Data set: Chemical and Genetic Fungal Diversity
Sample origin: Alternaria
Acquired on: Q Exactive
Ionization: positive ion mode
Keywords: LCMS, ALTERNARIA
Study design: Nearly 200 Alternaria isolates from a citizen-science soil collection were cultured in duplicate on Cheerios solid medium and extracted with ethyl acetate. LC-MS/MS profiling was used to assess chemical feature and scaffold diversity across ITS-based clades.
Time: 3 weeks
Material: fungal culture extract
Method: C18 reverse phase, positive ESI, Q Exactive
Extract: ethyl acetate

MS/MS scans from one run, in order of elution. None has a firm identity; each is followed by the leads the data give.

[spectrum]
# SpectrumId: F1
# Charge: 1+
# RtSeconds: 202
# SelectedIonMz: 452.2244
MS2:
298.201: 100 C16H28NO4+; 84.081: 57 C5H10N+; 166.159: 33 C11H20N+; 452.225: 29 C21H35NNaO8+ precursor; 123.117: 20 C9H15+
299.204: 11; 110.096: 4 C7H12N+; 115.039: 2; 167.162: 2; 242.138: 2
320.183: 2
-> [M+Na]+ of C21H35NO8; best candidate, uncertain: COC(=O)CCC(=O)OCCN1C(C)(C)CC(OC(=O)CCC(=O)OC)CC1(C)C.
Chance of each structure for C21H35NO8 [M+Na]+: COC(=O)CCC(=O)OCCN1C(C)(C)CC(OC(=O)CCC(=O)OC)CC1(C)C (0.52); none of these (0.48)

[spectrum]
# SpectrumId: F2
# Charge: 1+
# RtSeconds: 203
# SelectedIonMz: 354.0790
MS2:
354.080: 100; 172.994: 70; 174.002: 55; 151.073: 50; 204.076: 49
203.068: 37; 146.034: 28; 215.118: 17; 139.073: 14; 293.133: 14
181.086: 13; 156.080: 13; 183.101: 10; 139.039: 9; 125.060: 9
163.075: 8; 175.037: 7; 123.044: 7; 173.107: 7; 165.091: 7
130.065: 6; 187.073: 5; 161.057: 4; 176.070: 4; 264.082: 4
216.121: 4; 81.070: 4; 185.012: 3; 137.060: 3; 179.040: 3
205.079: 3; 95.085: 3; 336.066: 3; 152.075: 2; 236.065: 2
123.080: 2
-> By mass alone: 156.080 C11H10N+, 139.039 C7H7O3+, 130.065 C9H8N+, 125.060 C7H9O2+, 123.044 C7H7O2+, 81.070 C6H9+.

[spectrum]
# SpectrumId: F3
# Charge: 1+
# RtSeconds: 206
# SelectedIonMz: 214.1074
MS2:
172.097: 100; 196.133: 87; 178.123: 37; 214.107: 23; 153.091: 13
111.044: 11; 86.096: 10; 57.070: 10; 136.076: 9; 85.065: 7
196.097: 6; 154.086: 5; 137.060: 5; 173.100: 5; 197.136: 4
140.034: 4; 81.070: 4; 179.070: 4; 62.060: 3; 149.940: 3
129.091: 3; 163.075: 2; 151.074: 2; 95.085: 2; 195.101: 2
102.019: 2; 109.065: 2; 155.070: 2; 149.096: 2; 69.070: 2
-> Composition C10H16NO4+; not identified further. This scan alone may not settle the call.

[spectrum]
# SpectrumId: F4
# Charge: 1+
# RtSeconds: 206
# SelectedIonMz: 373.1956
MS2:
373.196: 100 C17H29N2O7+ precursor; 345.202: 27 C16H29N2O6+; 225.160: 20 C12H21N2O2+; 218.139: 13 C10H20NO4+; 253.154: 12 C13H21N2O3+
246.133: 12 C11H20NO5+; 200.128: 8 C10H18NO3+; 72.081: 8 C4H10N+; 84.081: 7 C5H10N+; 228.123: 7 C11H18NO4+
146.081: 6 C6H12NO3+; 355.186: 4 C17H27N2O6+; 147.065: 4 C6H11O4+; 179.154: 4 C11H19N2+; 327.191: 3 C16H27N2O5+
129.055: 3 C6H9O3+; 346.204: 3; 207.149: 3 C12H19N2O+; 86.060: 2 C4H8NO+; 98.096: 2 C6H12N+
128.107: 2 C7H14NO+; 255.054: 2; 84.044: 2 C4H6NO+; 111.044: 2 C6H7O2+; 137.060: 2 C8H9O2+
226.163: 2; 161.054: 1; 128.071: 1 C6H10NO2+; 195.149: 1 C11H19N2O+; 183.102: 1 C10H15O3+
101.059: 1 C5H9O2+; 302.078: 1; 112.076: 1; 181.170: 1; 210.112: 1
139.073: 1
-> Ion C17H29N2O7+, likely [M+H]+ of C17H28N2O7; structure open.

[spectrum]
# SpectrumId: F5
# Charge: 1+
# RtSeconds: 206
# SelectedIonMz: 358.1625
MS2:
151.073: 100 C7H12NaO2+; 188.070: 79 C11H10NO2+; 139.073: 65 C6H12NaO2+; 326.136: 29 C17H21NNaO4+; 160.076: 22 C10H10NO+
183.099: 20 C8H16NaO3+; 86.096: 8 C5H12N+; 189.074: 6; 171.099: 6 C7H16NaO3+; 153.088: 4
199.180: 4; 216.123: 4; 250.154: 4; 143.094: 3; 137.060: 3
144.081: 3; 181.086: 3; 327.138: 3; 123.117: 2; 152.076: 2
100.076: 2; 142.065: 2; 280.130: 2
-> Best ion formula, uncertain: C18H25NNaO5+. This ion alone may not settle the call.

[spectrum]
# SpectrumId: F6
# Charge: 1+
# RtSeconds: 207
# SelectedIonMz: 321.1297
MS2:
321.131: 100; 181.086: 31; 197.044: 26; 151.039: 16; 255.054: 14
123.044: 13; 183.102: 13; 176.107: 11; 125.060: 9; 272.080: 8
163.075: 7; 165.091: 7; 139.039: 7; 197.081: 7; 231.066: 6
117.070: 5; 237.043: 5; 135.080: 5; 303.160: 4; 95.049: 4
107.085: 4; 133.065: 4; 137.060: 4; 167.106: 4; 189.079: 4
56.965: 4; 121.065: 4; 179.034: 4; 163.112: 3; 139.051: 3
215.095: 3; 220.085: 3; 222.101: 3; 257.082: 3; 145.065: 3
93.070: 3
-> By mass alone: 163.112 C11H15O+, 139.039 C7H7O3+, 135.080 C9H11O+, 125.060 C7H9O2+, 123.044 C7H7O2+, 121.065 C8H9O+, 117.070 C9H9+, 107.085 C8H11+, 95.049 C6H7O+, 93.070 C7H9+.

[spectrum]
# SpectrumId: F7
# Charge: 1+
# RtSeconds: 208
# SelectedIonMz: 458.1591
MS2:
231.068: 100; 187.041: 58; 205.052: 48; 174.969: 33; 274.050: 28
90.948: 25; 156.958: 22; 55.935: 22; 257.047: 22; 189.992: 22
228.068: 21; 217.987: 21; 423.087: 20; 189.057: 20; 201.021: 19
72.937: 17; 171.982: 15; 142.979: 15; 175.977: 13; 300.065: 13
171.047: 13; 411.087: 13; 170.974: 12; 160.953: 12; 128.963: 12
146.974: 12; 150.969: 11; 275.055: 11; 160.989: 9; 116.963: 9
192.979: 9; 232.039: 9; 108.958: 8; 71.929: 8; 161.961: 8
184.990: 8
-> Probably not a sample metabolite as such: iron adduct ion, FeC17H37NO7Cl+.

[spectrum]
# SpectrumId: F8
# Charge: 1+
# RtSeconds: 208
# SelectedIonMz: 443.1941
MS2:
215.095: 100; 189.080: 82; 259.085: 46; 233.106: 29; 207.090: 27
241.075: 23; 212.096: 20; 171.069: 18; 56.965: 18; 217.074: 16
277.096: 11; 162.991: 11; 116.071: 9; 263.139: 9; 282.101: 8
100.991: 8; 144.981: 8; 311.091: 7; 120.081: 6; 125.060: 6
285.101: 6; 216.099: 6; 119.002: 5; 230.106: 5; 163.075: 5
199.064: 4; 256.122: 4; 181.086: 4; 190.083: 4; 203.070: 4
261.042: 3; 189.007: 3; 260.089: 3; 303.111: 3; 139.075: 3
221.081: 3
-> Probably not a sample metabolite as such: calcium adduct ion, CaC18H33N3O7+.

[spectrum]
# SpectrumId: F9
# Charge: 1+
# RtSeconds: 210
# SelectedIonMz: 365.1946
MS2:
183.101: 100 C10H15O3+; 151.073: 67; 365.194: 28 C20H29O6+ precursor; 165.091: 14 C10H13O2+; 123.044: 13 C7H7O2+
347.056: 7; 329.211: 6; 184.107: 5; 215.119: 5; 156.081: 5
173.108: 5; 125.060: 5 C7H9O2+; 261.076: 4; 111.044: 4; 181.086: 4
163.074: 4; 347.222: 3; 139.074: 3; 119.086: 3; 121.102: 3
109.101: 3; 219.065: 3; 319.058: 3; 123.080: 3; 189.163: 3
311.201: 3; 227.118: 3; 287.087: 2; 130.065: 2; 337.119: 2
95.049: 2; 152.076: 2; 148.076: 2; 324.055: 2; 95.085: 2
329.097: 2
-> Best ion formula, uncertain: C20H29O6+.

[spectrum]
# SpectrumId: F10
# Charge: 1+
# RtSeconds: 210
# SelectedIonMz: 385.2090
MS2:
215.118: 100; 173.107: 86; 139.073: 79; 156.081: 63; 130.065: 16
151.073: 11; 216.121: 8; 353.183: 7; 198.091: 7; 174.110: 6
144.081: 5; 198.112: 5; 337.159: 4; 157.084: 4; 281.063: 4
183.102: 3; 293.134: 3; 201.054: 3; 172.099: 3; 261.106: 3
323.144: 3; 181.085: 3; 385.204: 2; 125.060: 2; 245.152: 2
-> By mass alone: 173.107 C11H13N2+, 156.081 C11H10N+, 144.081 C10H10N+, 130.065 C9H8N+. Commonly read as 130.065 (indole methylene), though other structures fit.

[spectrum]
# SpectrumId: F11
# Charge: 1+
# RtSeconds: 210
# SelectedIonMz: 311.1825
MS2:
311.182: 100 C15H28NaO5+ precursor; 249.182: 44 C14H26NaO2+; 150.091: 18; 222.101: 8; 181.086: 7
139.052: 6; 148.057: 5; 259.085: 5; 241.074: 5; 168.102: 4
250.185: 4; 293.211: 3; 174.054: 3; 213.096: 3; 165.049: 2
293.173: 2 C15H26NaO4+; 180.054: 2; 189.060: 2; 194.081: 2; 174.091: 2
215.096: 2; 217.074: 1; 183.101: 1; 55.055: 1; 163.075: 1
167.107: 1; 100.076: 1; 56.966: 1; 115.112: 1; 125.060: 1
107.086: 1; 97.101: 1; 135.081: 1
-> Ion C15H28NaO5+, likely [M+Na]+ of C15H28O5; structure open. This scan alone may not settle the call.
Chance of each structure for C15H28O5 [M+Na]+: 3-hydroxypentadecanedioic acid, O=C(O)CCCCCCCCCCCC(O)CC(=O)O (0.17); none of these (0.83)

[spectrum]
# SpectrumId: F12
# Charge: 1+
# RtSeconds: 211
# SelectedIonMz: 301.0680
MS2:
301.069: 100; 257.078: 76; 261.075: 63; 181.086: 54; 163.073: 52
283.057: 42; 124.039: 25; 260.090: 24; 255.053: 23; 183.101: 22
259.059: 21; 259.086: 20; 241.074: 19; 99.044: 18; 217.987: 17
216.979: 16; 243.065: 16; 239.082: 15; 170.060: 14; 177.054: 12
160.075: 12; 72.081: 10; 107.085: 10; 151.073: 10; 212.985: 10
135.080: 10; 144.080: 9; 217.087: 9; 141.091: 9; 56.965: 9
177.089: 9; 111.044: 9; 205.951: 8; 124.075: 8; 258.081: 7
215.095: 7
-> Best ion formula, uncertain: C14H14NaO6+.

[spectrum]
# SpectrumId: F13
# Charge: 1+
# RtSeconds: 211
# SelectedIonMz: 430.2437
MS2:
216.123: 100 C10H18NO4+; 430.243: 34 C21H36NO8+ precursor; 123.117: 24 C9H15+; 159.065: 22 C7H11O4+ (*CCOC(=O)CCC(=O)OC); 245.096: 20
115.039: 11 C5H7O3+ (*C(=O)CCC(=O)OC); 81.070: 8 C6H9+; 102.091: 7 C5H12NO+; 84.081: 6 C5H10N+ tetrahydropyridinium (piperidine type); 217.126: 6
176.092: 5 C7H14NO4+; 214.107: 4 C10H16NO4+; 99.044: 4 C5H7O2+; 242.139: 4; 253.101: 4
246.099: 4; 412.283: 3; 137.060: 3; 219.117: 2; 175.075: 2
353.063: 2
-> Likely COC(=O)CCC(=O)OCCN1C(C)(C)CC(OC(=O)CCC(=O)OC)CC1(C)C (C21H35NO8, [M+H]+).
Chance of each structure for C21H35NO8 [M+H]+: COC(=O)CCC(=O)OCCN1C(C)(C)CC(OC(=O)CCC(=O)OC)CC1(C)C (0.76); none of these (0.24)

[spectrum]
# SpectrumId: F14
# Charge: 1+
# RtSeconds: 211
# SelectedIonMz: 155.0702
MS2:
155.070: 100 C8H11O3+ precursor; 137.023: 22; 72.081: 16; 109.028: 14 C6H5O2+; 137.060: 13 C8H9O2+
127.039: 12 C6H7O3+; 81.070: 11 C6H9+; 113.964: 9; 109.065: 9 C7H9O+; 95.049: 7 C6H7O+
67.054: 5 C5H7+; 131.974: 5; 72.937: 4; 128.107: 3; 57.070: 3 C4H9+
109.101: 2; 79.054: 2 C6H7+; 98.984: 2; 95.085: 2; 81.033: 2 C5H5O+
58.065: 2; 111.044: 2 C6H7O2+; 90.948: 1; 91.054: 1 C7H7+; 113.060: 1 C6H9O2+
55.054: 1 C4H7+; 86.096: 1; 138.027: 1; 119.049: 1 C8H7O+; 137.096: 1
83.049: 1 C5H7O+; 83.085: 1; 53.039: 1; 97.065: 1; 69.070: 1
55.018: 1
-> Ion C8H11O3+, likely [M+H]+ of C8H10O3; structure open.

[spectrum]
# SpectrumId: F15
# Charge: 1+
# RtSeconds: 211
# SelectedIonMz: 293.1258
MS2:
293.126: 100 C16H18N2NaO2+ precursor; 257.081: 47; 236.055: 24 C12H9N2NaO2+•; 275.091: 15; 229.086: 11
258.084: 5; 201.091: 3 C13H13O2+; 239.070: 3; 213.091: 3 C14H13O2+; 237.060: 2
231.101: 2; 211.075: 2; 69.034: 1; 197.060: 1; 276.096: 1
261.074: 1; 203.106: 1; 198.067: 1; 230.089: 1; 215.070: 1
225.055: 1; 247.096: 1
-> [M+Na]+ of C16H18N2O2; best candidate, uncertain: Quinolactacin A, CCC(C)C1N=C(O)c2c1n(C)c1ccccc1c2=O. Likely class: Quinolines and derivatives.
Chance of each structure for C16H18N2O2 [M+Na]+: Quinolactacin A, CCC(C)C1N=C(O)c2c1n(C)c1ccccc1c2=O (0.65); Quinolactacin E, CC(C)CC1NC(=O)c2c1n(C)c1ccccc1c2=O (0.05); none of these (0.30)

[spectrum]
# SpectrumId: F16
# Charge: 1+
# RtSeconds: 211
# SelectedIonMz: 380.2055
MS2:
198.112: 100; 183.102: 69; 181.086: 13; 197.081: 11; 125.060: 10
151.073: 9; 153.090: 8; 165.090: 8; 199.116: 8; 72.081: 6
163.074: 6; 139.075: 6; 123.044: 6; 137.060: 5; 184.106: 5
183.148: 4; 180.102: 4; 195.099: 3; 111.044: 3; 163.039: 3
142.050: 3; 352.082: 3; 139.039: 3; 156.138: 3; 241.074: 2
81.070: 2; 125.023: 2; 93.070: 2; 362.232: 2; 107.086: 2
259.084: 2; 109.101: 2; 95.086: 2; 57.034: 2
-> By mass alone: 125.060 C7H9O2+, 123.044 C7H7O2+, 72.081 C4H10N+.
